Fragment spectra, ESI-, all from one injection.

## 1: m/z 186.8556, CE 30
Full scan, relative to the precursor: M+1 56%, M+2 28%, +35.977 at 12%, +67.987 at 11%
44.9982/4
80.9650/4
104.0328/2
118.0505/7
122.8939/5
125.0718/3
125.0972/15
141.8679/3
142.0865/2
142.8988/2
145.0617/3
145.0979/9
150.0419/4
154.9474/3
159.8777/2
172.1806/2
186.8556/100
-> No annotation. It comes off at 56 s.

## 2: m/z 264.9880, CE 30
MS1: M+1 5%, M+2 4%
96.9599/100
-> Reads as inorganic or metal-containing ion. A better scan would help confirm this. It comes off at 57 s.

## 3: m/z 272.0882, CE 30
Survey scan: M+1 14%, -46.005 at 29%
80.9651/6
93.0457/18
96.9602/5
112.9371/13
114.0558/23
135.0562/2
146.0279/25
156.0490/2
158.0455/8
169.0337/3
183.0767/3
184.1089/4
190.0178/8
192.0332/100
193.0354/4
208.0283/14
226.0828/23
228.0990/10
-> Best ion formula, uncertain: C10H14N3O6-. Much of the strong signal is not assigned to this ion. It comes off at 57 s.

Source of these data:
Organism: Mus musculus
MS platform: Thermo Orbitrap Exploris 120
Run details: material: ileal contents; time: 8 weeks; strain: C57BL/6J; treatment: saline control (gavage); extract: 80% methanol-water; dose: 0 mg/kg
Project: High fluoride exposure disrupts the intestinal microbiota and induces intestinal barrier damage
